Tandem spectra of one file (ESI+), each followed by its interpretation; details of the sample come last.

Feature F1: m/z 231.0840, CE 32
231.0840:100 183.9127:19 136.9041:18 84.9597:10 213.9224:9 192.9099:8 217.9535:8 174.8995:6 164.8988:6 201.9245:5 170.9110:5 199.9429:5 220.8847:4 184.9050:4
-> Likely inorganic or metal-containing ion. Estimated probability 0.80. RT 153 s.

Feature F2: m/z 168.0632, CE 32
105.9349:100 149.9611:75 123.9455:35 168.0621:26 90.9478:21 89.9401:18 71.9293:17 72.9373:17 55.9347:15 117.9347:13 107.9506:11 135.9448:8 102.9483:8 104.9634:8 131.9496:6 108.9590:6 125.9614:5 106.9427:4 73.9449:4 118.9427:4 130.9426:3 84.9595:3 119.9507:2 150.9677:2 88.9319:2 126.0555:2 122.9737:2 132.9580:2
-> Composition C6H11NNaO3+; not identified further. This ion alone may not settle the call. Some main peaks are unassigned, so the spectrum may be mixed. The spectrum may be mixed. RT 153 s.

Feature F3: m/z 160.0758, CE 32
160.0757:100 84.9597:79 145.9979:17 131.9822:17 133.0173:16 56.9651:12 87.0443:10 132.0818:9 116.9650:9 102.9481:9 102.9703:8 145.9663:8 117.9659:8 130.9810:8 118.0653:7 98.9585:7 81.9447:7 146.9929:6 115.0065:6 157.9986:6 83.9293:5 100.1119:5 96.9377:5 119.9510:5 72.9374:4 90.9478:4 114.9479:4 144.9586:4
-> Ion formula probably C10H10NO+. Possibly formed in the source. The spectrum may be mixed. RT 153 s.

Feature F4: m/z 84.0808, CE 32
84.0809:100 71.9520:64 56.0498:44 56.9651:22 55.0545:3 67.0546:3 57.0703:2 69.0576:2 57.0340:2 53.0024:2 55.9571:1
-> Composition C5H10N+; not identified further. The spectrum may be mixed. RT 154 s.

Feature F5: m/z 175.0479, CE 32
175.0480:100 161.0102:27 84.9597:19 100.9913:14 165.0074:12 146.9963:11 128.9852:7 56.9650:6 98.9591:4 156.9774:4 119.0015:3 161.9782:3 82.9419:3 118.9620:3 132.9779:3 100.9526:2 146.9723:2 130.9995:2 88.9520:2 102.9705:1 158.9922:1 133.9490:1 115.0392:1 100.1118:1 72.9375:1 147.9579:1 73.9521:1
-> Composition C7H8N2NaO2+; not identified further. This ion alone may not settle the call. The spectrum may be mixed. RT 154 s.

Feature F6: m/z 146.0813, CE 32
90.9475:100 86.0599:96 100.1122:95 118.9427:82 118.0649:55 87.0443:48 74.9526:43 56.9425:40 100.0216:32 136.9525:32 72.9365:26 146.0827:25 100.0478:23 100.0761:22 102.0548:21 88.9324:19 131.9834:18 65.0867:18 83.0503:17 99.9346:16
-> C6H12NO3+; most likely C6H11NO3 as [M+H]+. No structure assigned. Some main peaks are unassigned, so the spectrum may be mixed. The spectrum may be mixed. RT 154 s.

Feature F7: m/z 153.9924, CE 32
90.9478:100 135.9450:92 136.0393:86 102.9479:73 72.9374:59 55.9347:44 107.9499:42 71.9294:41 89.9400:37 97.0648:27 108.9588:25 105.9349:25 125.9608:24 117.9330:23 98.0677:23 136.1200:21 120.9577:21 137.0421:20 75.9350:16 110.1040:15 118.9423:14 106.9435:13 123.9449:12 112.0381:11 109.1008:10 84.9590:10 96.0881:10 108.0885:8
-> Likely inorganic or metal-containing ion. Estimated probability 0.80. The spectrum may be mixed. RT 154 s.

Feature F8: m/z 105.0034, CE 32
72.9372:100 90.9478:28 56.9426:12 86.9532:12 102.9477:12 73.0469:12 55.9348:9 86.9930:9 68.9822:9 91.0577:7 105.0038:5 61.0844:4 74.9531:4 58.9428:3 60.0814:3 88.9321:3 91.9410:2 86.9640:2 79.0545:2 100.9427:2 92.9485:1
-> Likely inorganic or metal-containing ion. Estimated probability 0.80. The spectrum may be mixed. RT 155 s.

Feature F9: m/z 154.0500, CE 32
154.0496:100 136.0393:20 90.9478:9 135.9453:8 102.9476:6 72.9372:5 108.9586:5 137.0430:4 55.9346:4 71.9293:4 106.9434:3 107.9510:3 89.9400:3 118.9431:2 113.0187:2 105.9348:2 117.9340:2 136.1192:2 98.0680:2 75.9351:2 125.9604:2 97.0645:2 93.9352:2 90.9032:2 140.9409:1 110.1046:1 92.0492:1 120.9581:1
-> C7H8NO3+; most likely C7H7NO3 as [M+H]+. No structure assigned. The spectrum may be mixed. RT 156 s.

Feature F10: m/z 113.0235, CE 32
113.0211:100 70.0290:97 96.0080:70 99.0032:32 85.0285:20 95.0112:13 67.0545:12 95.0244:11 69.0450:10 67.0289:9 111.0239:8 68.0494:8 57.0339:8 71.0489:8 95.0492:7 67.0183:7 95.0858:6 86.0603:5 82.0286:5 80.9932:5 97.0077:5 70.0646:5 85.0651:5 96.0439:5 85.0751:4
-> Ion formula probably C5H5O3+. The spectrum may be mixed. RT 156 s.

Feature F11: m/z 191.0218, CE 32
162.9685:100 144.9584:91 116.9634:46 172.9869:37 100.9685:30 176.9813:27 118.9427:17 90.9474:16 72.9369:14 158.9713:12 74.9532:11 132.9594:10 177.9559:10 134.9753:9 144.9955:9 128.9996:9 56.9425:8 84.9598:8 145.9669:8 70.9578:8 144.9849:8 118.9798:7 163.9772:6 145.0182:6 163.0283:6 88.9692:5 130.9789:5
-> Composition C7H8KN2O2+; not identified further. This ion alone may not settle the call. Some main peaks are unassigned, so the spectrum may be mixed. The spectrum may be mixed. RT 156 s.

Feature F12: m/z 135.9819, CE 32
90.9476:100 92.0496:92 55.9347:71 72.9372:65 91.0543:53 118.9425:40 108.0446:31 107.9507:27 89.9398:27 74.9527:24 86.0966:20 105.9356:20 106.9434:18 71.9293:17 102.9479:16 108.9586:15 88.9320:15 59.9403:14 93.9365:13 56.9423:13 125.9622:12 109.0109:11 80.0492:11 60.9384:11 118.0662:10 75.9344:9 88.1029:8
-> Likely inorganic or metal-containing ion. Estimated probability 0.80. The spectrum may be mixed. RT 157 s.

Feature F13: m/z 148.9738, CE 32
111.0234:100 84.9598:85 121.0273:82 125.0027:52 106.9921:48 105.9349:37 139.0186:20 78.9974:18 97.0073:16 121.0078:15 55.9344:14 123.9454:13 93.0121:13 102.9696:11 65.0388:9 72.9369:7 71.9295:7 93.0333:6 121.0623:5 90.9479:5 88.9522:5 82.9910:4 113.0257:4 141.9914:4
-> No confident match or formula. The spectrum may be mixed. RT 158 s.

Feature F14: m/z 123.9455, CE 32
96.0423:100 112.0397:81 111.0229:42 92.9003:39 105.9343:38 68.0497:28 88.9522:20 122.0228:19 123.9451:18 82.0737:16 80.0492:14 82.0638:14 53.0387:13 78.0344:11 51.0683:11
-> Probably not a sample metabolite as such: iron adduct ion, FeH4O4+. This scan alone may not settle the call. Estimated probability 0.94. The spectrum may be mixed. RT 158 s.

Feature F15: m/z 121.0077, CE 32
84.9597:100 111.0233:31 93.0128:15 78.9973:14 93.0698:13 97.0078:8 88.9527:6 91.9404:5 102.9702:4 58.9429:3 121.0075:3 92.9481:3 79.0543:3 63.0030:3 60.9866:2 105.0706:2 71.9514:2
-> Probably not a sample metabolite as such: calcium adduct ion, CaC4H5N2+. This scan alone may not settle the call. Estimated probability 0.90. The spectrum may be mixed. RT 158 s.

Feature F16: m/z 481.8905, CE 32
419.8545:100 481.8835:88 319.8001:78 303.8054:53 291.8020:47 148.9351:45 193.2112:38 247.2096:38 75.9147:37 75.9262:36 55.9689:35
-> Likely inorganic or metal-containing ion. Estimated probability 0.65. RT 159 s.

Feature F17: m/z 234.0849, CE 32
234.0842:100[C9H13N3NaO3+ precursor] 145.0507:22[C7H8NNaO+•] 198.1111:13 84.9747:8
-> Ion formula probably C9H13N3NaO3+. Estimated probability 0.51. RT 159 s.

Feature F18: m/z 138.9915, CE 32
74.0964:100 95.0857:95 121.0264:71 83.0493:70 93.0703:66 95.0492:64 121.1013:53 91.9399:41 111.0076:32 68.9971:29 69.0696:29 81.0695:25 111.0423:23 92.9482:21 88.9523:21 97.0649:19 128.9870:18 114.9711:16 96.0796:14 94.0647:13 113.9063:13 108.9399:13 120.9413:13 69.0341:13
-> No annotation. The spectrum may be mixed. RT 160 s.

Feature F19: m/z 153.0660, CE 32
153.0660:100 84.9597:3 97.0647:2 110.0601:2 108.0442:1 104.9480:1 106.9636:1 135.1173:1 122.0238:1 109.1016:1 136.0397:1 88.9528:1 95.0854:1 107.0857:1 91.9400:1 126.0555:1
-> Composition C7H9N2O2+; not identified further. RT 160 s.

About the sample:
Sample origin: Homo sapiens
Instrument: Thermo Q Exactive HF-X Orbitrap
Sample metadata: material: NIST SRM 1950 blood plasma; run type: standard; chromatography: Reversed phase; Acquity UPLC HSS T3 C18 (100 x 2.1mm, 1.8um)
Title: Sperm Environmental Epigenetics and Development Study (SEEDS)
